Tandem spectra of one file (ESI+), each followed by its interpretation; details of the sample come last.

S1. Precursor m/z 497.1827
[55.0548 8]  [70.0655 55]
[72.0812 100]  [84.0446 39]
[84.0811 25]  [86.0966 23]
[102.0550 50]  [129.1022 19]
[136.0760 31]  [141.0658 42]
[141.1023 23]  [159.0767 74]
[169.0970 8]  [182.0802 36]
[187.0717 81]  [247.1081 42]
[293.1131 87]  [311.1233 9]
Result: Low-mass fragments fit 159.0767 C6H11N2O3+, 141.1023 C7H13N2O+, 141.0658 C6H9N2O2+, 136.0760 C8H10NO+, 129.1022 C6H13N2O+, 102.0550 C4H8NO2+, 86.0966 C5H12N+, 84.0811 C5H10N+, 84.0446 C4H6NO+, 72.0812 C4H10N+, 70.0655 C4H8N+, 55.0548 C4H7+. Often a marker: 136.0760 (tyrosine immonium), 86.0966 (leucine or isoleucine immonium), 84.0811 (lysine or pipecolate immonium); isomers are possible. Formula: undetermined. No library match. Retention 0.7 min.

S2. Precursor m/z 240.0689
[70.0655 5][C4H8N+]  [89.0598 12]
[120.0118 5][C3H6NO2S+]  [133.0861 6]
[135.0679 10][C8H9NO+•]  [136.0760 18][C8H10NO+]
[151.0215 100][C8H7OS+]  [152.0251 5]
[193.9301 6]  [195.1228 6]
[240.0693 17][precursor]
Result: Ion C11H14NO3S+, likely [M+H]+ of C11H13NO3S; structure open. Retention 0.8 min.
Ranked candidates for C11H13NO3S [M+H]+: 17% O=C(O)C1CSC(Cc2ccc(O)cc2)N1 (in silico); 83% something else

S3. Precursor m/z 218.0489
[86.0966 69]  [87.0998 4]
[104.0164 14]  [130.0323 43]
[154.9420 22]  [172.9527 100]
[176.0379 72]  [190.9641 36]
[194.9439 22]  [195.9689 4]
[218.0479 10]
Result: Precursor loses C2H2O to 176.0379. Formula: undetermined. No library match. Retention 1.1 min.

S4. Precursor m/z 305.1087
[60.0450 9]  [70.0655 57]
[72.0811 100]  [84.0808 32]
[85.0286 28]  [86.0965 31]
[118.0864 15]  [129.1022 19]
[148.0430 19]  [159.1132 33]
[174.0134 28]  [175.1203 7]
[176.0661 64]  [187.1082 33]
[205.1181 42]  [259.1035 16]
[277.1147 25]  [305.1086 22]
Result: Precursor loses CO to 277.1147, CH2O2 to 259.1035, C5H7NO3 to 176.0661. Low-mass fragments fit 118.0864 C5H12NO2+, 86.0965 C5H12N+, 85.0286 C4H5O2+, 84.0808 C5H10N+, 72.0811 C4H10N+, 70.0655 C4H8N+, 60.0450 C2H6NO+. Often a marker: 86.0965 (leucine or isoleucine immonium), 84.0808 (lysine or pipecolate immonium), 70.0655 (proline immonium); isomers are possible. Formula: undetermined. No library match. Retention 1.1 min.

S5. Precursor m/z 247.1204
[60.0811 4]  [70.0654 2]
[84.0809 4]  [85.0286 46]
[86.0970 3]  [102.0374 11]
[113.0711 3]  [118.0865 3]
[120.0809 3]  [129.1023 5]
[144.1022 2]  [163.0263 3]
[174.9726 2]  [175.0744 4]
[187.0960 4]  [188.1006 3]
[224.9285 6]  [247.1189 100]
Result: Low-mass fragments fit 144.1022 C7H14NO2+, 129.1023 C6H13N2O+, 120.0809 C8H10N+, 118.0865 C5H12NO2+, 113.0711 C5H9N2O+, 86.0970 C5H12N+, 85.0286 C4H5O2+, 84.0809 C5H10N+, 70.0654 C4H8N+, 60.0811 C3H10N+. Often a marker: 85.0286 (the acylcarnitine marker); isomers are possible. Formula: undetermined. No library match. Retention 1.4 min.

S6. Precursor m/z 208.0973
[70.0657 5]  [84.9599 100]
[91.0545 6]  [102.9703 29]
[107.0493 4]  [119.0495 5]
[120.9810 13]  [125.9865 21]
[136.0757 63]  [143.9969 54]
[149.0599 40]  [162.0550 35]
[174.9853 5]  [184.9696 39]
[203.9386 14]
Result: Tentative composition C11H14NO3+. A better scan would help confirm this. Much of the strong signal is not assigned to this ion. Retention 1.5 min.

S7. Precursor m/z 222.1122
[57.0362 5]  [57.8908 7]
[58.0658 30][C3H8N+]  [90.9768 11]
[91.0543 9][C7H7+]  [91.9279 7]
[119.0495 43][C8H7O+]  [163.0396 11][C9H7O3+]
[163.0766 7][C10H11O2+]  [176.9815 26]
[178.1228 29][C11H16NO+]  [196.9328 6]
[199.9965 14]  [222.1127 100][precursor]
Result: Tentative composition C12H16NO3+. Retention 1.6 min.

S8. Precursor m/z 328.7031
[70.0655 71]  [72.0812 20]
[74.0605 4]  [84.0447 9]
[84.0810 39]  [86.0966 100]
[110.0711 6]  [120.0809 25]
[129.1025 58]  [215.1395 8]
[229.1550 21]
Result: Low-mass fragments fit 120.0809 C8H10N+, 110.0711 C5H8N3+, 86.0966 C5H12N+, 84.0810 C5H10N+, 84.0447 C4H6NO+, 72.0812 C4H10N+, 70.0655 C4H8N+. Often a marker: 120.0809 (phenylalanine immonium), 86.0966 (leucine or isoleucine immonium), 84.0810 (lysine or pipecolate immonium); isomers are possible. Formula: undetermined. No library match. Retention 2.0 min.

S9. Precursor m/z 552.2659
[60.0448 6][C2H6NO+]  [70.0655 64][C4H8N+]
[72.0811 19][C4H10N+]  [84.0446 20][C4H6NO+]
[84.0809 51][C5H10N+]  [86.0966 24][C5H12N+]
[101.0709 6][C4H9N2O+]  [102.0550 22][C4H8NO2+]
[110.0715 12][C5H8N3+]  [120.0807 15][C8H10N+]
[129.1023 100][C6H13N2O+]  [240.1346 16][C11H18N3O3+]
[552.2681 9][precursor]
Result: Tentative composition C23H39N5NaO9+. This ion alone may not settle the call. Retention 2.2 min.

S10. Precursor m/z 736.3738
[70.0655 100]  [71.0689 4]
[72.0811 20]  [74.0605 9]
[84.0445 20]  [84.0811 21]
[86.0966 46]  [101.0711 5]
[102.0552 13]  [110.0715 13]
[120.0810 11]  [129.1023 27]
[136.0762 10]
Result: Low-mass fragments fit 136.0762 C8H10NO+, 129.1023 C6H13N2O+, 120.0810 C8H10N+, 110.0715 C5H8N3+, 102.0552 C4H8NO2+, 86.0966 C5H12N+, 84.0811 C5H10N+, 84.0445 C4H6NO+, 74.0605 C3H8NO+, 72.0811 C4H10N+, 70.0655 C4H8N+. Often a marker: 86.0966 (leucine or isoleucine immonium), 84.0811 (lysine or pipecolate immonium), 84.0445 (glutamate or glutamine fragment); isomers are possible. Formula: undetermined. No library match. Retention 3.0 min.

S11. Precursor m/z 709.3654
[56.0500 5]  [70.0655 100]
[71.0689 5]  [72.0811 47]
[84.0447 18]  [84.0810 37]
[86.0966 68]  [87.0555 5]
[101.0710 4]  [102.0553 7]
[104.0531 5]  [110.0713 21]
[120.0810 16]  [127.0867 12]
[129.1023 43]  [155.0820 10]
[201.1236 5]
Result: Low-mass fragments fit 155.0820 C7H11N2O2+, 129.1023 C6H13N2O+, 127.0867 C6H11N2O+, 120.0810 C8H10N+, 110.0713 C5H8N3+, 102.0553 C4H8NO2+, 86.0966 C5H12N+, 84.0810 C5H10N+, 84.0447 C4H6NO+, 72.0811 C4H10N+, 70.0655 C4H8N+. Often a marker: 120.0810 (phenylalanine immonium), 110.0713 (histidine immonium), 86.0966 (leucine or isoleucine immonium); isomers are possible. Formula: undetermined. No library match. Retention 3.4 min.

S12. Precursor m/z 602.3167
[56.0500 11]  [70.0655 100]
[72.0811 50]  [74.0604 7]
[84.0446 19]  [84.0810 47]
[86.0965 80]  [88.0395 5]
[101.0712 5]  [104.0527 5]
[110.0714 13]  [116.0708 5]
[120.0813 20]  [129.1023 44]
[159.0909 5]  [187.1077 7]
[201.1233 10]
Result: Low-mass fragments fit 129.1023 C6H13N2O+, 120.0813 C8H10N+, 110.0714 C5H8N3+, 88.0395 C3H6NO2+, 86.0965 C5H12N+, 84.0810 C5H10N+, 84.0446 C4H6NO+, 74.0604 C3H8NO+, 72.0811 C4H10N+, 70.0655 C4H8N+, 56.0500 C3H6N+. Often a marker: 120.0813 (phenylalanine immonium), 86.0965 (leucine or isoleucine immonium), 84.0810 (lysine or pipecolate immonium); isomers are possible. Formula: undetermined. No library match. Retention 3.4 min.

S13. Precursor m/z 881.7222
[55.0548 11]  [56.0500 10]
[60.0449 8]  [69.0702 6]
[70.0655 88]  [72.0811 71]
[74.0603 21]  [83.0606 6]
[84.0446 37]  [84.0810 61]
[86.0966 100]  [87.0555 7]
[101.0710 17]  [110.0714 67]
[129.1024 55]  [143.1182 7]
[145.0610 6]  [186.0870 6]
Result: Low-mass fragments fit 145.0610 C5H9N2O3+, 143.1182 C7H15N2O+, 129.1024 C6H13N2O+, 110.0714 C5H8N3+, 101.0710 C4H9N2O+, 87.0555 C3H7N2O+, 86.0966 C5H12N+, 84.0810 C5H10N+, 84.0446 C4H6NO+, 83.0606 C4H7N2+, 74.0603 C3H8NO+, 72.0811 C4H10N+, 70.0655 C4H8N+, 69.0702 C5H9+, 60.0449 C2H6NO+, 56.0500 C3H6N+, 55.0548 C4H7+. Often a marker: 110.0714 (histidine immonium), 86.0966 (leucine or isoleucine immonium), 84.0810 (lysine or pipecolate immonium); isomers are possible. Formula: undetermined. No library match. Retention 3.4 min.

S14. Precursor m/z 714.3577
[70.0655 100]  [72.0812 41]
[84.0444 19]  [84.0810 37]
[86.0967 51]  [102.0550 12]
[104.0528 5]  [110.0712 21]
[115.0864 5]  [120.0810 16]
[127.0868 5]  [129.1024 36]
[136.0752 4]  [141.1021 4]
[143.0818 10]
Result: Low-mass fragments fit 143.0818 C6H11N2O2+, 129.1024 C6H13N2O+, 120.0810 C8H10N+, 110.0712 C5H8N3+, 102.0550 C4H8NO2+, 86.0967 C5H12N+, 84.0810 C5H10N+, 84.0444 C4H6NO+, 72.0812 C4H10N+, 70.0655 C4H8N+. Often a marker: 120.0810 (phenylalanine immonium), 110.0712 (histidine immonium), 86.0967 (leucine or isoleucine immonium); isomers are possible. Candidate ion formulas, none certain: C35H53N3NaO11+ (score 0.45, explains 97%). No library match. Retention 3.4 min.

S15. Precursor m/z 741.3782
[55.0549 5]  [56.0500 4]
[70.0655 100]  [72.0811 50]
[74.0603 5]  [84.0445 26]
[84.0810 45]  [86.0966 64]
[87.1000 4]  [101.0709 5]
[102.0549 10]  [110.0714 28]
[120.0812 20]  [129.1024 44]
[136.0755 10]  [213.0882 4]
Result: Low-mass fragments fit 129.1024 C6H13N2O+, 120.0812 C8H10N+, 110.0714 C5H8N3+, 102.0549 C4H8NO2+, 101.0709 C4H9N2O+, 86.0966 C5H12N+, 84.0810 C5H10N+, 84.0445 C4H6NO+, 74.0603 C3H8NO+, 72.0811 C4H10N+, 70.0655 C4H8N+, 55.0549 C4H7+. Often a marker: 120.0812 (phenylalanine immonium), 110.0714 (histidine immonium), 86.0966 (leucine or isoleucine immonium); isomers are possible. Formula: undetermined. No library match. Retention 3.5 min.

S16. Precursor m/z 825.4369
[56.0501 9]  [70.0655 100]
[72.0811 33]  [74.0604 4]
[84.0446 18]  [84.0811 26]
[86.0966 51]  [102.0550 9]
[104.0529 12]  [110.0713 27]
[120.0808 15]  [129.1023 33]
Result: Low-mass fragments fit 129.1023 C6H13N2O+, 120.0808 C8H10N+, 110.0713 C5H8N3+, 102.0550 C4H8NO2+, 86.0966 C5H12N+, 84.0811 C5H10N+, 84.0446 C4H6NO+, 72.0811 C4H10N+, 70.0655 C4H8N+, 56.0501 C3H6N+. Often a marker: 120.0808 (phenylalanine immonium), 110.0713 (histidine immonium), 86.0966 (leucine or isoleucine immonium); isomers are possible. Formula: undetermined. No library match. Retention 3.6 min.

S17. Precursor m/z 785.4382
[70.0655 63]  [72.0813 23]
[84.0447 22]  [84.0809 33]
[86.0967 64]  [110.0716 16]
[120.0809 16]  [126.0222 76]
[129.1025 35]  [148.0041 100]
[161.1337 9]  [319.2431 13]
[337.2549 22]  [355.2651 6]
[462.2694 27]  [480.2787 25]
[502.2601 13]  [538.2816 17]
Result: Low-mass fragments fit 129.1025 C6H13N2O+, 120.0809 C8H10N+, 110.0716 C5H8N3+, 86.0967 C5H12N+, 84.0809 C5H10N+, 84.0447 C4H6NO+, 72.0813 C4H10N+, 70.0655 C4H8N+. Often a marker: 120.0809 (phenylalanine immonium), 110.0716 (histidine immonium), 86.0967 (leucine or isoleucine immonium); isomers are possible. Formula: undetermined. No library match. Retention 3.7 min.

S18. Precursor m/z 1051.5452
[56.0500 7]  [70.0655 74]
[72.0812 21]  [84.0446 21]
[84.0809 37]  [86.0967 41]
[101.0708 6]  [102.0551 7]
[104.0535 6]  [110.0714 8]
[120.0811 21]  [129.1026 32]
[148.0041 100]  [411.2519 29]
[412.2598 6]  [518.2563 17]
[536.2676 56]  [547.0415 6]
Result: Low-mass fragments fit 129.1026 C6H13N2O+, 120.0811 C8H10N+, 110.0714 C5H8N3+, 102.0551 C4H8NO2+, 101.0708 C4H9N2O+, 86.0967 C5H12N+, 84.0809 C5H10N+, 84.0446 C4H6NO+, 72.0812 C4H10N+, 70.0655 C4H8N+, 56.0500 C3H6N+. Often a marker: 120.0811 (phenylalanine immonium), 86.0967 (leucine or isoleucine immonium), 84.0809 (lysine or pipecolate immonium); isomers are possible. Formula: undetermined. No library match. Retention 3.9 min.

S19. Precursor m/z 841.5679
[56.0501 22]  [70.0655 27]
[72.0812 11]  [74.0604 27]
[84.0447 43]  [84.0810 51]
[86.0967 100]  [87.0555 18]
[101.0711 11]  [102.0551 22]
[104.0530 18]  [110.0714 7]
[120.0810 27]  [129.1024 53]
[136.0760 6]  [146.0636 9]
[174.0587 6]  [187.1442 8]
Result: Low-mass fragments fit 136.0760 C8H10NO+, 129.1024 C6H13N2O+, 120.0810 C8H10N+, 110.0714 C5H8N3+, 102.0551 C4H8NO2+, 101.0711 C4H9N2O+, 87.0555 C3H7N2O+, 86.0967 C5H12N+, 84.0810 C5H10N+, 84.0447 C4H6NO+, 74.0604 C3H8NO+, 72.0812 C4H10N+, 70.0655 C4H8N+, 56.0501 C3H6N+. Often a marker: 120.0810 (phenylalanine immonium), 86.0967 (leucine or isoleucine immonium), 84.0810 (lysine or pipecolate immonium); isomers are possible. Formula: undetermined. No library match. Retention 4.0 min.

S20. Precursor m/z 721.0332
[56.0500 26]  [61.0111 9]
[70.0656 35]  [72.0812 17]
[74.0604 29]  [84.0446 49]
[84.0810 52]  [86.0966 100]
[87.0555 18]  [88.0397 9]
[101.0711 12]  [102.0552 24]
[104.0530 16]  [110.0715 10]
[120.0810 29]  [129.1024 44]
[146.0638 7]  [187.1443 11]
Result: Low-mass fragments fit 129.1024 C6H13N2O+, 120.0810 C8H10N+, 110.0715 C5H8N3+, 102.0552 C4H8NO2+, 101.0711 C4H9N2O+, 88.0397 C3H6NO2+, 87.0555 C3H7N2O+, 86.0966 C5H12N+, 84.0810 C5H10N+, 84.0446 C4H6NO+, 74.0604 C3H8NO+, 72.0812 C4H10N+, 70.0656 C4H8N+, 56.0500 C3H6N+. Often a marker: 120.0810 (phenylalanine immonium), 86.0966 (leucine or isoleucine immonium), 84.0810 (lysine or pipecolate immonium); isomers are possible. Formula: undetermined. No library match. Retention 4.1 min.

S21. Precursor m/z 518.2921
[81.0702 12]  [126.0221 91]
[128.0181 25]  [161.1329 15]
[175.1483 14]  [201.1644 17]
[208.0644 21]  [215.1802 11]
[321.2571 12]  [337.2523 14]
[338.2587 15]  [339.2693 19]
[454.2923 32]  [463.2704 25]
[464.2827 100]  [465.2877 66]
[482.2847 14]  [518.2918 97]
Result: Low-mass fragments fit 161.1329 C12H17+, 81.0702 C6H9+. Formula: undetermined. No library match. Retention 4.3 min.

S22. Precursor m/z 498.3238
[98.0601 21][C5H8NO+]  [108.0479 100][C3H10NOS+]
[126.0222 26][C2H8NO3S+]  [145.1014 11][C11H13+]
[209.1326 13][C16H17+]  [213.1645 10][C16H21+]
[227.1428 10][C16H19O+]  [309.2572 16]
[319.2421 36][C24H31+]  [337.2527 77][C24H33O+]
[338.2557 13]  [355.2642 17][C24H35O2+]
[380.2955 76][C26H38NO+]  [381.2997 12]
[398.3058 23][C26H40NO2+]  [444.2935 55][C27H42NO2S+]
[445.2955 12]  [480.2708 13]
Result: [M+H]+ of C27H47NO5S; best candidate, uncertain: CC(CCC(=O)NCCS(C)=O)C1CCC2C3C(O)CC4CC(O)CCC4(C)C3CC(O)C12C. Retention 4.4 min.
Ranked candidates for C27H47NO5S [M+H]+: 67% CC(CCC(=O)NCCS(C)=O)C1CCC2C3C(O)CC4CC(O)CCC4(C)C3CC(O)C12C; 33% something else

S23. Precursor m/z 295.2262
[67.0546 35][C5H7+]  [71.0859 44][C5H11+]
[79.0546 22][C6H7+]  [81.0702 40][C6H9+]
[83.0858 33][C6H11+]  [93.0699 41][C7H9+]
[95.0856 40][C7H11+]  [97.1015 29][C7H13+]
[99.0808 56][C6H11O+]  [107.0855 35][C8H11+]
[121.1013 26][C9H13+]  [125.0959 31][C8H13O+]
[133.1011 32][C10H13+]  [135.1171 24][C10H15+]
[147.1174 32][C11H15+]  [151.1118 42][C10H15O+]
[277.2160 100][C18H29O2+]  [295.2257 27][precursor]
Result: Ion C18H31O3+, likely [M+H]+ of C18H30O3; structure open. Class: Fatty Acyls. Retention 4.4 min.

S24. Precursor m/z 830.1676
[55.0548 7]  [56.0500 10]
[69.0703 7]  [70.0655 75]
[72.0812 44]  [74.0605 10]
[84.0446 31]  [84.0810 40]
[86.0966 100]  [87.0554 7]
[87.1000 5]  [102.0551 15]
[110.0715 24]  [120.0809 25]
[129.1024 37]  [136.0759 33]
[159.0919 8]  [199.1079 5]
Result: Low-mass fragments fit 159.0919 C10H11N2+, 136.0759 C8H10NO+, 129.1024 C6H13N2O+, 120.0809 C8H10N+, 110.0715 C5H8N3+, 102.0551 C4H8NO2+, 87.0554 C3H7N2O+, 86.0966 C5H12N+, 84.0810 C5H10N+, 84.0446 C4H6NO+, 74.0605 C3H8NO+, 72.0812 C4H10N+, 70.0655 C4H8N+, 69.0703 C5H9+, 56.0500 C3H6N+, 55.0548 C4H7+. Often a marker: 136.0759 (tyrosine immonium), 120.0809 (phenylalanine immonium), 110.0715 (histidine immonium); isomers are possible. Formula: undetermined. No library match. Retention 4.4 min.

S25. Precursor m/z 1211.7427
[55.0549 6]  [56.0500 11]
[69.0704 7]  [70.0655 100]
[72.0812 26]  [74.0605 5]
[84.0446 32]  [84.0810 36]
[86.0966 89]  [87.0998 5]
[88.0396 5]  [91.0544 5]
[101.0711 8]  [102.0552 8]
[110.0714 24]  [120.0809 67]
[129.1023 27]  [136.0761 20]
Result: Low-mass fragments fit 136.0761 C8H10NO+, 129.1023 C6H13N2O+, 120.0809 C8H10N+, 110.0714 C5H8N3+, 102.0552 C4H8NO2+, 101.0711 C4H9N2O+, 91.0544 C7H7+, 88.0396 C3H6NO2+, 86.0966 C5H12N+, 84.0810 C5H10N+, 84.0446 C4H6NO+, 74.0605 C3H8NO+, 72.0812 C4H10N+, 70.0655 C4H8N+, 69.0704 C5H9+, 56.0500 C3H6N+, 55.0549 C4H7+. Often a marker: 136.0761 (tyrosine immonium), 120.0809 (phenylalanine immonium), 110.0714 (histidine immonium); isomers are possible. Formula: undetermined. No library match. Retention 4.5 min.
